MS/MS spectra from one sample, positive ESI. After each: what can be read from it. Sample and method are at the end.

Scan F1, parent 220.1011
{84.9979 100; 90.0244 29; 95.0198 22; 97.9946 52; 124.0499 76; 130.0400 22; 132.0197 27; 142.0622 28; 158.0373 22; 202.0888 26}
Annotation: Formula: undetermined. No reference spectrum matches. Eluted at 27 s.

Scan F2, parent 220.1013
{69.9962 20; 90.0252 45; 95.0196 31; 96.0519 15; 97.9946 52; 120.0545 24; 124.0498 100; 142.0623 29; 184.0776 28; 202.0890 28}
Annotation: Neutral losses: H2O to 202.0890. Formula: undetermined. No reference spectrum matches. Eluted at 31 s.

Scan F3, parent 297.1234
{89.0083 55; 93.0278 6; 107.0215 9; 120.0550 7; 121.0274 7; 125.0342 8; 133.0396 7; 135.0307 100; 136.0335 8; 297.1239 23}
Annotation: Fragments with one fitting formula: 125.0342 C5H5N2O2+, 120.0550 C6H6N3+. Formula: undetermined. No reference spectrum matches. Eluted at 43 s.

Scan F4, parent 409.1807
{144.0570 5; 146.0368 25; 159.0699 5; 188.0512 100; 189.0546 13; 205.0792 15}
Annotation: Formula: undetermined. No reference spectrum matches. Eluted at 49 s.

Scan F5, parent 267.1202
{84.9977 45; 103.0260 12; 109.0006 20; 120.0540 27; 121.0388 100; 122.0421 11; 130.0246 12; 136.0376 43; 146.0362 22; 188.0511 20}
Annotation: Ranked ion formulas (unconfirmed): C10H23N2O2S2+ 0.16. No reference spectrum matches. Eluted at 61 s.

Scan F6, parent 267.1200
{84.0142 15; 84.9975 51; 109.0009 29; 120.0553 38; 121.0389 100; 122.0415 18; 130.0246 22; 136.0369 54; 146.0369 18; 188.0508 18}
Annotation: Fragments with one fitting formula: 120.0553 C6H6N3+. Formula: undetermined. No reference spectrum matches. Eluted at 63 s.

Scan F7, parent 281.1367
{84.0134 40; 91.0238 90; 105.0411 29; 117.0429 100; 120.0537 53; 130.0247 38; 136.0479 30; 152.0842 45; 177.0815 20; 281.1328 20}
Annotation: Formula: undetermined. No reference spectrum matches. Eluted at 67 s.

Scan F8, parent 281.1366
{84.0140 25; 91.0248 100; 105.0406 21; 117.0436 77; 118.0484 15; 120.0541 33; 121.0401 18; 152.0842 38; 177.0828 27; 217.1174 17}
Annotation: Best ion formula, uncertain: C13H22NaO5+. This spectrum alone may not be enough to confirm it. Much of the strong signal is not assigned to this ion. Eluted at 68 s.

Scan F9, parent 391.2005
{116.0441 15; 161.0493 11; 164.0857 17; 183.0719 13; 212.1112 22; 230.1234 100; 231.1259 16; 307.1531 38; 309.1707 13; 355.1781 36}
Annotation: Neutral losses: 2 H2O to 355.1781. Formula: undetermined. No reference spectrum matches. Eluted at 78 s.

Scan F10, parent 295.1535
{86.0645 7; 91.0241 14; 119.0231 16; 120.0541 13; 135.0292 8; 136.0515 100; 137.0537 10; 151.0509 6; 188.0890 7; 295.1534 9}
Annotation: Ranked ion formulas (unconfirmed): C16H23O5+ 0.18. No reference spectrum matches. Eluted at 86 s.

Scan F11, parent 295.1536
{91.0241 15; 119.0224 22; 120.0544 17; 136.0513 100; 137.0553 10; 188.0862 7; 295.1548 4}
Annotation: Ranked ion formulas (unconfirmed): C16H23O5+ 0.41. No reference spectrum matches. Eluted at 90 s.

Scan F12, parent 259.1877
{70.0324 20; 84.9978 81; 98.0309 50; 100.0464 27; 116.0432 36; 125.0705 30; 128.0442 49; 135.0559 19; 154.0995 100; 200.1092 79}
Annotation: Formula: undetermined. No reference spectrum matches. Eluted at 94 s.

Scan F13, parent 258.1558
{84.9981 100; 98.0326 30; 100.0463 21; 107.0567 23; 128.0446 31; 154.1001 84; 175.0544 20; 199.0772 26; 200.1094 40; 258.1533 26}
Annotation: Formula: undetermined. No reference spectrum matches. Eluted at 95 s.

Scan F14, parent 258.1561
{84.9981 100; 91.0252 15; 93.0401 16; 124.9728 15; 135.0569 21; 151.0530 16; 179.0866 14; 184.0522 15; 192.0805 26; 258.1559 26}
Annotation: Formula: undetermined. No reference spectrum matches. Eluted at 102 s.

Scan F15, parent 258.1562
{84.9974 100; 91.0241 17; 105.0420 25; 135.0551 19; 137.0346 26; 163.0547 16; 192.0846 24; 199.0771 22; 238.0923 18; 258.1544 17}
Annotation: Formula: undetermined. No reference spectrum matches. Eluted at 104 s.

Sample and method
Species: Agaricus albolutescens
Mass spectrometer: impact HD
Extract: methanol
Setting: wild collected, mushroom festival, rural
Material: mushroom fruiting body tissue
Dataset: Mount Pisgah Mushrooms 2019 Samples
